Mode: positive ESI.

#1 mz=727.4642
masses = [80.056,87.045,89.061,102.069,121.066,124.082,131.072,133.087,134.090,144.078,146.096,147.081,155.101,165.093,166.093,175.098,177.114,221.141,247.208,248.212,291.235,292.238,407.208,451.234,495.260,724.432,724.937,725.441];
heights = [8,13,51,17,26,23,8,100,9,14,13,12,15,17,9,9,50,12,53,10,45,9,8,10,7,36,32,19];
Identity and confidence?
Small ions: 89.061 C4H9O2+, 87.045 C4H7O2+. Formula candidates: C39H67O12+, score 0.25. Observed at 415 s.

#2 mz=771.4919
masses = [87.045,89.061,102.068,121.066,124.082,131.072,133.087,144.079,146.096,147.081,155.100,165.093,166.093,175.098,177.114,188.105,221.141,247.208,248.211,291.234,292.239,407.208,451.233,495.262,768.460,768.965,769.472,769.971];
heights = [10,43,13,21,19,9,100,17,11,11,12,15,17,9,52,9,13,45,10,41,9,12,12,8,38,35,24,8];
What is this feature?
Small ions: 89.061 C4H9O2+, 87.045 C4H7O2+. Observed at 415 s.

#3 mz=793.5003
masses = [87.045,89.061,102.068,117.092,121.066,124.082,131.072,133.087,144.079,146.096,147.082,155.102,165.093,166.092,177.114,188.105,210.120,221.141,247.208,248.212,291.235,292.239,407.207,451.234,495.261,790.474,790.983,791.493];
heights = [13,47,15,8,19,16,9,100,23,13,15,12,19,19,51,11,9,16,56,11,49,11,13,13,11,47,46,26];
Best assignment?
Small ions: 89.061 C4H9O2+, 87.045 C4H7O2+. Observed at 415 s.

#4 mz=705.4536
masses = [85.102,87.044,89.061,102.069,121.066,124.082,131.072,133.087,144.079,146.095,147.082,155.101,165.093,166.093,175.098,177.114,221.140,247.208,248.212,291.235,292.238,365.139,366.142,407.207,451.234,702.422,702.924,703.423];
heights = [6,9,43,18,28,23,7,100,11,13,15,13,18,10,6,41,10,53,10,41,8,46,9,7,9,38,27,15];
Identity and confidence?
Small ions: 89.061 C4H9O2+, 87.044 C4H7O2+, 85.102 C6H13+. Observed at 416 s.

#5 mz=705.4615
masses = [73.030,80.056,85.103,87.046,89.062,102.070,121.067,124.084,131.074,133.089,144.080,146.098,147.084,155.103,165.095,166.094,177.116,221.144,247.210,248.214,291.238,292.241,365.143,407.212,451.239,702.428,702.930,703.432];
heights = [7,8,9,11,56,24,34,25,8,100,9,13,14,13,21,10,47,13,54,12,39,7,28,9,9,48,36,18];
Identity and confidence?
Small ions: 89.062 C4H9O2+, 85.103 C6H13+, 73.030 C3H5O2+. Observed at 416 s.

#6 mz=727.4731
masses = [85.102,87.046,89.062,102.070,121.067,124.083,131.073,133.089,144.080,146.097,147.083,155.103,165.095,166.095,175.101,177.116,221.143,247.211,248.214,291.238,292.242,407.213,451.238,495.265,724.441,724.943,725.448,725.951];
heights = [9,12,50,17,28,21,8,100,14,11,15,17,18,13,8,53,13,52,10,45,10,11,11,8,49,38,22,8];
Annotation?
Small ions: 89.062 C4H9O2+, 87.046 C4H7O2+, 85.102 C6H13+. Observed at 417 s.

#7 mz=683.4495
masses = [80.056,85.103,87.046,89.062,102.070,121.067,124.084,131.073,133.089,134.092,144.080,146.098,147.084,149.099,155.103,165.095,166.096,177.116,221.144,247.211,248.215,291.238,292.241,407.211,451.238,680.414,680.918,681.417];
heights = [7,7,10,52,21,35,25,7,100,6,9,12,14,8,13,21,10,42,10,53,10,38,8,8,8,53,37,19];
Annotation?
Small ions: 89.062 C4H9O2+, 87.046 C4H7O2+, 85.103 C6H13+. Observed at 417 s.

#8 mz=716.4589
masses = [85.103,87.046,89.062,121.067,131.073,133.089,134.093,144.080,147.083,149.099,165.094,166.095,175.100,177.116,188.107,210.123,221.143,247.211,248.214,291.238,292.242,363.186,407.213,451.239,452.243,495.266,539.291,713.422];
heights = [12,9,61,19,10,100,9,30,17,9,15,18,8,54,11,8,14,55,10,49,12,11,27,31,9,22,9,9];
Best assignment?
Small ions: 89.062 C4H9O2+, 87.046 C4H7O2+, 85.103 C6H13+. Observed at 417 s.

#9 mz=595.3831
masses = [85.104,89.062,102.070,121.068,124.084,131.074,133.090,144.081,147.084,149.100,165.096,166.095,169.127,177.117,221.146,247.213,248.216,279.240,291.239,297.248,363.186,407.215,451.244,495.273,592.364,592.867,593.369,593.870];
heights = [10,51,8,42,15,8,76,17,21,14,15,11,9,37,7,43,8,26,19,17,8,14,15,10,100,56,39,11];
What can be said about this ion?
Ion formula probably C31H56NaO9+. A better scan would help confirm this. Observed at 422 s.

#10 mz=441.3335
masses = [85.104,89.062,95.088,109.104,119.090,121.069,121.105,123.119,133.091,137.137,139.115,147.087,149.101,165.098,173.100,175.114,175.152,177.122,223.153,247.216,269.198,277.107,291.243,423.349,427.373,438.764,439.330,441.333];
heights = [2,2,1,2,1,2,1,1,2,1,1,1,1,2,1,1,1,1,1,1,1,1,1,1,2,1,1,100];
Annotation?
Ion formula probably C24H45N2O5+. A better scan would help confirm this. Observed at 429 s.

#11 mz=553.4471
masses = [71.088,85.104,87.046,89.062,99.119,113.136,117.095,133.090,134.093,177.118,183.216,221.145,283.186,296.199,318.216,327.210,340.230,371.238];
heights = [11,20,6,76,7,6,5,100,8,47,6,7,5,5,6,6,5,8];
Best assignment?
Ion formula probably C28H61N2O8+. This ion alone may not settle the call. Some main peaks are unassigned, so the spectrum may be mixed. Observed at 441 s.

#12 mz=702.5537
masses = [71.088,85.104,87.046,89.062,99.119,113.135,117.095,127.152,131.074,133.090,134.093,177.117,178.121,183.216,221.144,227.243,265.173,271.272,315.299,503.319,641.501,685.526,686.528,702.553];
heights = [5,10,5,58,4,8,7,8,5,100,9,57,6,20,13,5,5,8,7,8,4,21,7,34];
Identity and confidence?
Precursor loses NH3 to 685.526. Small ions: 87.046 C4H7O2+. Observed at 453 s.

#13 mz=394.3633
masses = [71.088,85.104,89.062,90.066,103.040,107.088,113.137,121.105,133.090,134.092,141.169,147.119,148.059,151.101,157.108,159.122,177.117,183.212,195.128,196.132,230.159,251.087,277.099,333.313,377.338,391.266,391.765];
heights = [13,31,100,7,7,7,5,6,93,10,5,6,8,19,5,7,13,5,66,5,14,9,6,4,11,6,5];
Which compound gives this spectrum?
Precursor loses NH3 to 377.338. Small ions: 107.088 C8H11+. Observed at 453 s.

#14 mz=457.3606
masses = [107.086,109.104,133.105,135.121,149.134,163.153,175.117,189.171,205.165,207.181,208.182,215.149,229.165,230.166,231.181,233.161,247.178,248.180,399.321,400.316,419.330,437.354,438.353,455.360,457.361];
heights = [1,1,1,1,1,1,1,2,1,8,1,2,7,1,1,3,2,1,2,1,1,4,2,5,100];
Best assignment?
Precursor loses HF to 437.354. Small ions: 149.134 C11H17+. Observed at 455 s.

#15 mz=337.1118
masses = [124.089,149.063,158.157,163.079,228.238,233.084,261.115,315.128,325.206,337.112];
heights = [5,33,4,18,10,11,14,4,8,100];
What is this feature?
Formula candidates: C17H21O5S+, score 0.36. Observed at 481 s.

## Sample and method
Sample origin: Homo sapiens
Mass spectrometer: maXis
Preparation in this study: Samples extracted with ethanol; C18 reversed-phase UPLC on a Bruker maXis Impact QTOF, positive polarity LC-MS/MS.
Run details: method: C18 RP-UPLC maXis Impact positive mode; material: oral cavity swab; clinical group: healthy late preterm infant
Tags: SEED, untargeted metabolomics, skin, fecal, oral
